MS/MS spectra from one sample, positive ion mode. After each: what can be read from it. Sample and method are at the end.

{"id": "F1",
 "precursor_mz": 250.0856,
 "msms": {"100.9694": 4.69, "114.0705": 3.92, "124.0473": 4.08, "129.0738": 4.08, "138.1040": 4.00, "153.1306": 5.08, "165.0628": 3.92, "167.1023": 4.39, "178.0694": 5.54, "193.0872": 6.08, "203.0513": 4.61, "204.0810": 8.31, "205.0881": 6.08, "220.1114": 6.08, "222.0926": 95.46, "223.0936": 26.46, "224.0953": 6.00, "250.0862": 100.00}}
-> Tentative composition C16H12NO2+. RT = 177 s.
Assigned peaks: 250.0862 = C16H12NO2+ (precursor); 222.0926 = C15H12NO+ (loss of CO); 204.0810 = C15H10N+ (loss of CH2O2)

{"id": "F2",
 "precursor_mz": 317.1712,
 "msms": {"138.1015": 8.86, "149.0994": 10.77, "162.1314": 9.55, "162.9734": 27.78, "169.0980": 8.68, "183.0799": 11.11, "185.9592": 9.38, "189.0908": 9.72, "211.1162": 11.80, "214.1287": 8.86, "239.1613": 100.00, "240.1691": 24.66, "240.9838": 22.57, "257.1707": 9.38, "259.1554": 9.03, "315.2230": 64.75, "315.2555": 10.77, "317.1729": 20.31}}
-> Tentative composition C17H26NaO4+. This ion alone may not settle the call. RT = 223 s

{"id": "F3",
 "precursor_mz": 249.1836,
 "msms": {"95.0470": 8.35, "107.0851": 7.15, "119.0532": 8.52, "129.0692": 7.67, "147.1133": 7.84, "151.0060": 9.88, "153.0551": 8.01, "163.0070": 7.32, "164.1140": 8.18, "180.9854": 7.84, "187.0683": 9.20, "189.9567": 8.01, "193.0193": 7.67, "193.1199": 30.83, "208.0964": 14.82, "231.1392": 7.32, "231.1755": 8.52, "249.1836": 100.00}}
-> Tentative composition C16H25O2+. A better scan would help confirm this. RT = 314 s

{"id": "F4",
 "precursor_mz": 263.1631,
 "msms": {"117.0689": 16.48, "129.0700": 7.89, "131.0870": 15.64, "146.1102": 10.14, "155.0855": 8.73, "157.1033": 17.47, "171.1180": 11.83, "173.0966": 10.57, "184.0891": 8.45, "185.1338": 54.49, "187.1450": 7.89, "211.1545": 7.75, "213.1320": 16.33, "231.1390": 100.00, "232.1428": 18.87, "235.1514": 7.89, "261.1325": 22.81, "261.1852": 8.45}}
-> Tentative composition C16H23O3+. RT = 331 s.
Assigned peaks: 231.1390 = C15H19O2+ (loss of CH4O); 185.1338 = C14H17+ (loss of C2H6O3); 173.0966 = C12H13O+ (loss of C4H10O2); 171.1180 = C13H15+ (loss of C3H8O3); 131.0870 = C10H11+ (loss of C6H12O3); 129.0700 = C10H9+ (loss of C6H14O3); 117.0689 = C9H9+ (loss of C7H14O3)

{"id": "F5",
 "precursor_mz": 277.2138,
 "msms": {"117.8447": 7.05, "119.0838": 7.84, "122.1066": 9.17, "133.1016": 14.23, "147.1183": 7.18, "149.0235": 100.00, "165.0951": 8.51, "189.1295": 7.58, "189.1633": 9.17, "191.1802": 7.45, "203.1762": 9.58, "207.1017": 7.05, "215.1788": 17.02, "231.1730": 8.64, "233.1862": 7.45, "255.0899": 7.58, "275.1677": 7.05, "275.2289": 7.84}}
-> Tentative composition C18H29O2+. A better scan would help confirm this. Some main peaks are unassigned, so the spectrum may be mixed. RT = 413 s

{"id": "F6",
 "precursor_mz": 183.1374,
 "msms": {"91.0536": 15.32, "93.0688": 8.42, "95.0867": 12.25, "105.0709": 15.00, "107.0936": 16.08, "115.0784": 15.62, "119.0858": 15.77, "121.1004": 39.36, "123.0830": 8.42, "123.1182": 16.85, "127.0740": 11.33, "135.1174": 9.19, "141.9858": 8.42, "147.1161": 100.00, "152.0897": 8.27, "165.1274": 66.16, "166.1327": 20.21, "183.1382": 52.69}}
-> Ion C11H19O2+, likely [M+H]+ of C11H18O2; structure open. Likely class: Lactones. RT = 435 s.
Assigned peaks: 183.1382 = C11H19O2+ (precursor); 165.1274 = C11H17O+ (loss of H2O); 147.1161 = C11H15+ (loss of 2 H2O); 135.1174 = C10H15+ (loss of CH4O2); 127.0740 = C7H11O2+ (loss of C4H8); 123.1182 = C9H15+ (loss of C2H4O2); 121.1004 = C9H13+ (loss of C2H6O2); 119.0858 = C9H11+ (loss of C2H8O2); 105.0709 = C8H9+ (loss of C3H10O2); 95.0867 = C7H11+ (loss of C4H8O2); 93.0688 = C7H9+ (loss of C4H10O2); 91.0536 = C7H7+ (loss of C4H12O2)
Possible structures for C11H18O2 [M+H]+ (probability): 0.14 4,7-dimethyl-3,4,4a,5,6,7,8,8a-octahydrochromen-2-one, CC1CCC2C(C)CC(=O)OC2C1; 0.07 6-(3-hexenyl)tetrahydro-2H-pyran-2-one, CCC=CCCC1CCCC(=O)O1; 0.06 4-Hydroxy-4-methyl-7-decenoic acid gamma-lactone, CCC=CCCC1(C)CCC(=O)O1; 0.73 none of these

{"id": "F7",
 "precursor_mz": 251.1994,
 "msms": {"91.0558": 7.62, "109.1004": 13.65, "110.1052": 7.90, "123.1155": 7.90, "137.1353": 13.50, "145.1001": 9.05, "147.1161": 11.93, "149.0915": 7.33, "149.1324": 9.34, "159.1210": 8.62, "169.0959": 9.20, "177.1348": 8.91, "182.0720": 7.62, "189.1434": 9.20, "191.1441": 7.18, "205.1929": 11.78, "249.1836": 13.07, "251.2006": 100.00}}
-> Tentative composition C16H27O2+. RT = 435 s

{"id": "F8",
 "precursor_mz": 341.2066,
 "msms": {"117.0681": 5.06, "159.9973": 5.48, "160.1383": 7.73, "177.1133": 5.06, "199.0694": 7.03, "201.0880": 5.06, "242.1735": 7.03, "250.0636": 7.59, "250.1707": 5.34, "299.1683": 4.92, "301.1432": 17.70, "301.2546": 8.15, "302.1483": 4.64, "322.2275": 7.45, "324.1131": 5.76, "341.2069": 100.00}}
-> Tentative composition C20H30NaO3+. This ion alone may not settle the call. RT = 459 s

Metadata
Source: Cyanobacteria
Mass spectrometer: maXis
Preparation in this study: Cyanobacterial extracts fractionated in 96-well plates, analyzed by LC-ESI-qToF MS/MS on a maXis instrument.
Method: LC-ESI-qToF MS/MS, maXis
Data set: Cyanobacteria
Repository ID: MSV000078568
